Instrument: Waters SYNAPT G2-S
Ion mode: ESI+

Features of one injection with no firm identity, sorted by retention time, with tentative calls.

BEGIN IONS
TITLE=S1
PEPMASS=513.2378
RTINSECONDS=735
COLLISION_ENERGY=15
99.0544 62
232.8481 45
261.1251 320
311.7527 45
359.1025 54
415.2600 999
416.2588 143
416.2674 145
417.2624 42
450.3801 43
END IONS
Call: [M+H]+ of C21H41N2O8PS, probably decanoyl-4'-phosphopantetheine, CCCCCCCCCC(=O)SCCNC(=O)CCNC(=O)C(O)C(C)(C)COP(=O)(O)O. Confidence 0.71.
Peak assignments: m/z 99.0544 C4H7N2O+; m/z 359.1025 C11H24N2O7PS+ (piece *SCCNC(=O)CCNC(=O)C(O)C(C)(C)COP(=O)(O)O); m/z 415.2600 C21H39N2O4S+ (piece *CC(C)(C)C(O)C(=O)NCCC(=O)NCCSC(=O)CCCCCCCCC)
Candidates for C21H41N2O8PS [M+H]+, with the chance of each: decanoyl-4'-phosphopantetheine, CCCCCCCCCC(=O)SCCNC(=O)CCNC(=O)C(O)C(C)(C)COP(=O)(O)O (0.71); other (0.29)

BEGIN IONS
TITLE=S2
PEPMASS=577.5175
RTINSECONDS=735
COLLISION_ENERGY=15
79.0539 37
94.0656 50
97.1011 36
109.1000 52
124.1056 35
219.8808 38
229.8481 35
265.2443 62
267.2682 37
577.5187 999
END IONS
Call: Tentative composition C37H69O4+. This scan alone may not settle the call.

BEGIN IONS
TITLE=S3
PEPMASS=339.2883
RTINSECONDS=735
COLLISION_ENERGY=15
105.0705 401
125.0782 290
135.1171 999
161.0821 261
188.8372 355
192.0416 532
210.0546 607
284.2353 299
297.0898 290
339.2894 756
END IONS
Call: No formula scored well. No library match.

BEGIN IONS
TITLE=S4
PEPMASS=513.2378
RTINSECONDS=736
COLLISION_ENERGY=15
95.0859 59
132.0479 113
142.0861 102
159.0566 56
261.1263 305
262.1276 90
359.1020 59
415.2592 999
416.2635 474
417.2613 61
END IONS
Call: [M+H]+ of C21H41N2O8PS, probably decanoyl-4'-phosphopantetheine, CCCCCCCCCC(=O)SCCNC(=O)CCNC(=O)C(O)C(C)(C)COP(=O)(O)O. Confidence 0.73.
Peak assignments: m/z 95.0859 C7H11+; m/z 132.0479 C5H10NOS+; m/z 142.0861 C7H12NO2+; m/z 359.1020 C11H24N2O7PS+ (piece *SCCNC(=O)CCNC(=O)C(O)C(C)(C)COP(=O)(O)O); m/z 415.2592 C21H39N2O4S+ (piece *CC(C)(C)C(O)C(=O)NCCC(=O)NCCSC(=O)CCCCCCCCC)
Candidates for C21H41N2O8PS [M+H]+, with the chance of each: decanoyl-4'-phosphopantetheine, CCCCCCCCCC(=O)SCCNC(=O)CCNC(=O)C(O)C(C)(C)COP(=O)(O)O (0.73); other (0.27)

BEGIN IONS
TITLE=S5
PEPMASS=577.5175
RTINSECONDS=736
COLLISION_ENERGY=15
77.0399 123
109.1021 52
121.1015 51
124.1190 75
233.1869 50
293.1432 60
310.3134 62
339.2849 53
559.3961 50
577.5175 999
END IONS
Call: Tentative composition C37H69O4+. This scan alone may not settle the call.

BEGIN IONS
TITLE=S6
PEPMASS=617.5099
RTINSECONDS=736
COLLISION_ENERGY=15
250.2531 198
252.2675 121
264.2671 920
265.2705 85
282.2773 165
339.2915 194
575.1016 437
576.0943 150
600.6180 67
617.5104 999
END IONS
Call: No formula scored well. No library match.

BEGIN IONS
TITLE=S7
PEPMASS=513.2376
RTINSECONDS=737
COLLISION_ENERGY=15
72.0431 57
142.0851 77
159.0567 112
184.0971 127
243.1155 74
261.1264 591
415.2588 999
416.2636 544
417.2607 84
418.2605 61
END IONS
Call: [M+H]+ of C21H41N2O8PS, probably decanoyl-4'-phosphopantetheine, CCCCCCCCCC(=O)SCCNC(=O)CCNC(=O)C(O)C(C)(C)COP(=O)(O)O. Confidence 0.72.
Peak assignments: m/z 72.0431 C3H6NO+; m/z 142.0851 C7H12NO2+; m/z 184.0971 C9H14NO3+; m/z 415.2588 C21H39N2O4S+ (piece *CC(C)(C)C(O)C(=O)NCCC(=O)NCCSC(=O)CCCCCCCCC); m/z 418.2605 C21H40NO5S+ loss of H2NO3P
Candidates for C21H41N2O8PS [M+H]+, with the chance of each: decanoyl-4'-phosphopantetheine, CCCCCCCCCC(=O)SCCNC(=O)CCNC(=O)C(O)C(C)(C)COP(=O)(O)O (0.72); other (0.28)

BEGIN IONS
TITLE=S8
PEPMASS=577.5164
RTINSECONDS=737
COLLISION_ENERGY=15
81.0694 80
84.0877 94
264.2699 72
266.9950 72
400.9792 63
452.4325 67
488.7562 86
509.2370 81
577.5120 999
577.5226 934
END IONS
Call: Tentative composition C37H69O4+. This scan alone may not settle the call.

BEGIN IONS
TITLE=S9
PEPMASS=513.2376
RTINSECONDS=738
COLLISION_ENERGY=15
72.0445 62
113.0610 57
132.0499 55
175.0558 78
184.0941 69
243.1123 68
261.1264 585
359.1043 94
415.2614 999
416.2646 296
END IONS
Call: [M+H]+ of C21H41N2O8PS, probably decanoyl-4'-phosphopantetheine, CCCCCCCCCC(=O)SCCNC(=O)CCNC(=O)C(O)C(C)(C)COP(=O)(O)O. Confidence 0.73.
Peak assignments: m/z 72.0445 C3H6NO+; m/z 113.0610 C6H9O2+; m/z 175.0558 C11H11S+; m/z 184.0941 C9H14NO3+; m/z 359.1043 C11H24N2O7PS+ (piece *SCCNC(=O)CCNC(=O)C(O)C(C)(C)COP(=O)(O)O); m/z 415.2614 C21H39N2O4S+ (piece *CC(C)(C)C(O)C(=O)NCCC(=O)NCCSC(=O)CCCCCCCCC)
Candidates for C21H41N2O8PS [M+H]+, with the chance of each: decanoyl-4'-phosphopantetheine, CCCCCCCCCC(=O)SCCNC(=O)CCNC(=O)C(O)C(C)(C)COP(=O)(O)O (0.73); other (0.27)

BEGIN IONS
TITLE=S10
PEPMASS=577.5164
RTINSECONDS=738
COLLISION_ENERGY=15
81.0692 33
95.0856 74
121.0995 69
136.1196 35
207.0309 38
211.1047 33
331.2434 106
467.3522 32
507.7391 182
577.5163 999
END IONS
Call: Tentative composition C37H69O4+. This scan alone may not settle the call.

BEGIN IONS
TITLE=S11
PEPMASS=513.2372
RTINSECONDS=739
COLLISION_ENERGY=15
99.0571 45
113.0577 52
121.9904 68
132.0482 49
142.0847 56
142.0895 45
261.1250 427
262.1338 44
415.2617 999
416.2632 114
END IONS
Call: [M+H]+ of C21H41N2O8PS, probably decanoyl-4'-phosphopantetheine, CCCCCCCCCC(=O)SCCNC(=O)CCNC(=O)C(O)C(C)(C)COP(=O)(O)O. Confidence 0.72.
Peak assignments: m/z 113.0577 C6H9O2+; m/z 121.9904 C2H4NO3S+; m/z 132.0482 C5H10NOS+; m/z 142.0847 C7H12NO2+; m/z 415.2617 C21H39N2O4S+ (piece *CC(C)(C)C(O)C(=O)NCCC(=O)NCCSC(=O)CCCCCCCCC)
Candidates for C21H41N2O8PS [M+H]+, with the chance of each: decanoyl-4'-phosphopantetheine, CCCCCCCCCC(=O)SCCNC(=O)CCNC(=O)C(O)C(C)(C)COP(=O)(O)O (0.72); other (0.28)

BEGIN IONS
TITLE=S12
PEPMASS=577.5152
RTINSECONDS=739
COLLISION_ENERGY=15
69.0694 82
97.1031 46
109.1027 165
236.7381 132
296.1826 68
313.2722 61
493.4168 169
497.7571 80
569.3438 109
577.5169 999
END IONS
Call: Tentative composition C37H69O4+. This scan alone may not settle the call.

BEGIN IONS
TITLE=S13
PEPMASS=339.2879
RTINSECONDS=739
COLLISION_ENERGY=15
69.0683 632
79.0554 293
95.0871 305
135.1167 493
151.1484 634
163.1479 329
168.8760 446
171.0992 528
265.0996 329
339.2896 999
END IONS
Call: Tentative composition C21H39O3+. Confidence 0.69.
Peak assignments: m/z 69.0683 C5H9+; m/z 79.0554 C6H7+; m/z 135.1167 C10H15+; m/z 151.1484 C11H19+; m/z 163.1479 C12H19+; m/z 171.0992 C9H15O3+; m/z 339.2896 precursor

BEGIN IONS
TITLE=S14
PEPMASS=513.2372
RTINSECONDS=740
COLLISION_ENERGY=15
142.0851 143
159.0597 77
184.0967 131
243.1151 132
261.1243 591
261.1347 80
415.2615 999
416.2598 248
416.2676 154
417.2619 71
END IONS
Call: [M+H]+ of C21H41N2O8PS, probably decanoyl-4'-phosphopantetheine, CCCCCCCCCC(=O)SCCNC(=O)CCNC(=O)C(O)C(C)(C)COP(=O)(O)O. Confidence 0.73.
Peak assignments: m/z 142.0851 C7H12NO2+; m/z 159.0597 C6H11N2OS+; m/z 184.0967 C9H14NO3+; m/z 415.2615 C21H39N2O4S+ (piece *CC(C)(C)C(O)C(=O)NCCC(=O)NCCSC(=O)CCCCCCCCC)
Candidates for C21H41N2O8PS [M+H]+, with the chance of each: decanoyl-4'-phosphopantetheine, CCCCCCCCCC(=O)SCCNC(=O)CCNC(=O)C(O)C(C)(C)COP(=O)(O)O (0.73); other (0.27)

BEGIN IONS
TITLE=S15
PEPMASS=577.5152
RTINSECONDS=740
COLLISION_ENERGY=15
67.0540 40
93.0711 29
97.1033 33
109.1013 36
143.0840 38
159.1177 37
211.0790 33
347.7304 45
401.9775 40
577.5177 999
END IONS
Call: Tentative composition C37H69O4+. This scan alone may not settle the call.

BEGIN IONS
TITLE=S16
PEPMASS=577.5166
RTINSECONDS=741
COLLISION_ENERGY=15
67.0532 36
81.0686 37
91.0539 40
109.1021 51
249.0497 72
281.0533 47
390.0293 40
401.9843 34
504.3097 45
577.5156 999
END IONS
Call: Tentative composition C37H69O4+. This scan alone may not settle the call.

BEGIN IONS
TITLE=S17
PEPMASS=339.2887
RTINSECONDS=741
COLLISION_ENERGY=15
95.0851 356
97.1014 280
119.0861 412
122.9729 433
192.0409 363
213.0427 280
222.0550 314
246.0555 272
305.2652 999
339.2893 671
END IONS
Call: No formula scored well. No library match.

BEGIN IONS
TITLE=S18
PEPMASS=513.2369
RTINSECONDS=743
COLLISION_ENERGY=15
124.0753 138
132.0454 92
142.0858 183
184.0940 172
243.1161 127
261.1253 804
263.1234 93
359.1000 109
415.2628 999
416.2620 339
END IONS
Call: [M+H]+ of C21H41N2O8PS, probably decanoyl-4'-phosphopantetheine, CCCCCCCCCC(=O)SCCNC(=O)CCNC(=O)C(O)C(C)(C)COP(=O)(O)O. Class: Carboxylic acids and derivatives. Confidence 0.72.
Peak assignments: m/z 124.0753 C7H10NO+; m/z 142.0858 C7H12NO2+; m/z 184.0940 C9H14NO3+; m/z 359.1000 C11H24N2O7PS+ (piece *SCCNC(=O)CCNC(=O)C(O)C(C)(C)COP(=O)(O)O); m/z 415.2628 C21H39N2O4S+ (piece *CC(C)(C)C(O)C(=O)NCCC(=O)NCCSC(=O)CCCCCCCCC)
Candidates for C21H41N2O8PS [M+H]+, with the chance of each: decanoyl-4'-phosphopantetheine, CCCCCCCCCC(=O)SCCNC(=O)CCNC(=O)C(O)C(C)(C)COP(=O)(O)O (0.72); other (0.28)

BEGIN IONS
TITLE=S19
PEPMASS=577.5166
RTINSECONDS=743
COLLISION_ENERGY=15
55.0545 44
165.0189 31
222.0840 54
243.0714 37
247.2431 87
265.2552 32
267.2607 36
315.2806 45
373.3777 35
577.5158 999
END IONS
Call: Tentative composition C37H69O4+.

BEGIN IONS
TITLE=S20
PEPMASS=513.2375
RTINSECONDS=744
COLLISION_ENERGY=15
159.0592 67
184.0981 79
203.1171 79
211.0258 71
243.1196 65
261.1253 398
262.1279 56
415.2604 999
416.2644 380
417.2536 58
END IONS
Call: [M+H]+ of C21H41N2O8PS, probably decanoyl-4'-phosphopantetheine, CCCCCCCCCC(=O)SCCNC(=O)CCNC(=O)C(O)C(C)(C)COP(=O)(O)O. Confidence 0.71.
Peak assignments: m/z 159.0592 C6H11N2OS+; m/z 415.2604 C21H39N2O4S+ (piece *CC(C)(C)C(O)C(=O)NCCC(=O)NCCSC(=O)CCCCCCCCC)
Candidates for C21H41N2O8PS [M+H]+, with the chance of each: decanoyl-4'-phosphopantetheine, CCCCCCCCCC(=O)SCCNC(=O)CCNC(=O)C(O)C(C)(C)COP(=O)(O)O (0.71); other (0.29)

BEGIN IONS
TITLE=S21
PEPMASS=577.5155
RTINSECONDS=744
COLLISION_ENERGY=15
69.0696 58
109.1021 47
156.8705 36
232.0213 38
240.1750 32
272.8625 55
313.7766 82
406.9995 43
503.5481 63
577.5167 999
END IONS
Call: Tentative composition C37H69O4+. This scan alone may not settle the call.

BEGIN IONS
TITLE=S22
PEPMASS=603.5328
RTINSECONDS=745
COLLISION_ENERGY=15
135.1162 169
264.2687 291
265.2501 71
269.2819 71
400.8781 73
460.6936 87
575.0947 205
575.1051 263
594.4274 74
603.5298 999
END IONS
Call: Tentative composition C39H71O4+.

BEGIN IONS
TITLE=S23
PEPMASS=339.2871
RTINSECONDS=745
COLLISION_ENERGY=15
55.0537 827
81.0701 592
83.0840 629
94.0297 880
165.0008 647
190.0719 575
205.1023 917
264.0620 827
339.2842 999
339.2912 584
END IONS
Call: Tentative composition C21H39O3+. The call may need more than this one scan. Some main peaks are unassigned, so the spectrum may be mixed.

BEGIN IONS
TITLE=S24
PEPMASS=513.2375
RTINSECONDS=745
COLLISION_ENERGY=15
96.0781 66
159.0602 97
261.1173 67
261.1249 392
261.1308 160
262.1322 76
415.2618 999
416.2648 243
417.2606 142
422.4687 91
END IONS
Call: [M+H]+ of C21H41N2O8PS, probably decanoyl-4'-phosphopantetheine, CCCCCCCCCC(=O)SCCNC(=O)CCNC(=O)C(O)C(C)(C)COP(=O)(O)O. Class: Carboxylic acids and derivatives. Confidence 0.71.
Peak assignments: m/z 415.2618 C21H39N2O4S+ (piece *CC(C)(C)C(O)C(=O)NCCC(=O)NCCSC(=O)CCCCCCCCC)
Candidates for C21H41N2O8PS [M+H]+, with the chance of each: decanoyl-4'-phosphopantetheine, CCCCCCCCCC(=O)SCCNC(=O)CCNC(=O)C(O)C(C)(C)COP(=O)(O)O (0.71); other (0.29)

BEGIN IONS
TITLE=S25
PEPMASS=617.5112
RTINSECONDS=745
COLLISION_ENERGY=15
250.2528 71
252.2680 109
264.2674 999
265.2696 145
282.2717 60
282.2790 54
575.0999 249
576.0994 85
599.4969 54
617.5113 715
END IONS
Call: Tentative formulas, best first: C34H69N2O7+, score 0.25. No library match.

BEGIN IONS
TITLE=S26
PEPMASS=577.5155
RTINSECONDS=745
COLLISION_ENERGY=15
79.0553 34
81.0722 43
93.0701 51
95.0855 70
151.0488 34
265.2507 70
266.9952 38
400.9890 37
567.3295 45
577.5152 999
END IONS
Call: Tentative composition C37H69O4+. This scan alone may not settle the call.

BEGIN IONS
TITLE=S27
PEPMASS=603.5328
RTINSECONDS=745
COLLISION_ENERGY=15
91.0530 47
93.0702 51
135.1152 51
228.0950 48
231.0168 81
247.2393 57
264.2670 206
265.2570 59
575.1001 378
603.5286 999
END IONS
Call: Tentative composition C39H71O4+.

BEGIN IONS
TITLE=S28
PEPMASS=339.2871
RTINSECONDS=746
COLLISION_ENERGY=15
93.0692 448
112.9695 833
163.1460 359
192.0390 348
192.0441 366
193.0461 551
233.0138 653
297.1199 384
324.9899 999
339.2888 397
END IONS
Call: No formula scored well. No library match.

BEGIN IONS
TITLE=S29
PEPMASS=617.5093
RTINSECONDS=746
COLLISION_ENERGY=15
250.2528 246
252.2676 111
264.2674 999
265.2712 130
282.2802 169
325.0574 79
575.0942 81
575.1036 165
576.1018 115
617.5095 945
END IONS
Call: Tentative formulas, best first: C34H69N2O7+, score 0.10. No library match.

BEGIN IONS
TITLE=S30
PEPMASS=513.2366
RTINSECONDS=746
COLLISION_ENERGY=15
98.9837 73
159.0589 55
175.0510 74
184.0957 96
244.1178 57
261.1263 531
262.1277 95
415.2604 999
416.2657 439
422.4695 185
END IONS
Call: [M+H]+ of C21H41N2O8PS, probably decanoyl-4'-phosphopantetheine, CCCCCCCCCC(=O)SCCNC(=O)CCNC(=O)C(O)C(C)(C)COP(=O)(O)O. Confidence 0.72.
Peak assignments: m/z 98.9837 H4O4P+; m/z 159.0589 C6H11N2OS+; m/z 184.0957 C9H14NO3+; m/z 244.1178 C11H18NO5+; m/z 415.2604 C21H39N2O4S+ (piece *CC(C)(C)C(O)C(=O)NCCC(=O)NCCSC(=O)CCCCCCCCC)
Candidates for C21H41N2O8PS [M+H]+, with the chance of each: decanoyl-4'-phosphopantetheine, CCCCCCCCCC(=O)SCCNC(=O)CCNC(=O)C(O)C(C)(C)COP(=O)(O)O (0.72); other (0.28)

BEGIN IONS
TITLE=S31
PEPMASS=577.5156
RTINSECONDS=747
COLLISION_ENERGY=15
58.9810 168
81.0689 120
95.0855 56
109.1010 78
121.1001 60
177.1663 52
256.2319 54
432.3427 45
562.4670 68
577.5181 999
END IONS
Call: Tentative composition C37H69O4+. This scan alone may not settle the call.

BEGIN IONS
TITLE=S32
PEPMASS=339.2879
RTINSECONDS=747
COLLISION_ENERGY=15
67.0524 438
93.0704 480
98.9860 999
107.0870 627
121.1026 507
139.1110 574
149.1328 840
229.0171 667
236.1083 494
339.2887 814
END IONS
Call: No formula scored well. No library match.

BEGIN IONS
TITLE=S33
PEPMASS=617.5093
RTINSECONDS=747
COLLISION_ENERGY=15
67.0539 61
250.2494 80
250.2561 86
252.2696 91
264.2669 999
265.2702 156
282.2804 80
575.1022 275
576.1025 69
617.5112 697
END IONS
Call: Tentative formulas, best first: C34H69N2O7+, score 0.11. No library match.

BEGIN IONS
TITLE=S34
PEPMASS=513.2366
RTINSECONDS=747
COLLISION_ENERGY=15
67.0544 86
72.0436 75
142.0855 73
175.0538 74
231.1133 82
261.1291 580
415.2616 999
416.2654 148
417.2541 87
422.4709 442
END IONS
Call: [M+H]+ of C21H41N2O8PS, probably decanoyl-4'-phosphopantetheine, CCCCCCCCCC(=O)SCCNC(=O)CCNC(=O)C(O)C(C)(C)COP(=O)(O)O. Confidence 0.70.
Peak assignments: m/z 67.0544 C5H7+; m/z 72.0436 C3H6NO+; m/z 142.0855 C7H12NO2+; m/z 415.2616 C21H39N2O4S+ (piece *CC(C)(C)C(O)C(=O)NCCC(=O)NCCSC(=O)CCCCCCCCC)
Candidates for C21H41N2O8PS [M+H]+, with the chance of each: decanoyl-4'-phosphopantetheine, CCCCCCCCCC(=O)SCCNC(=O)CCNC(=O)C(O)C(C)(C)COP(=O)(O)O (0.70); other (0.30)
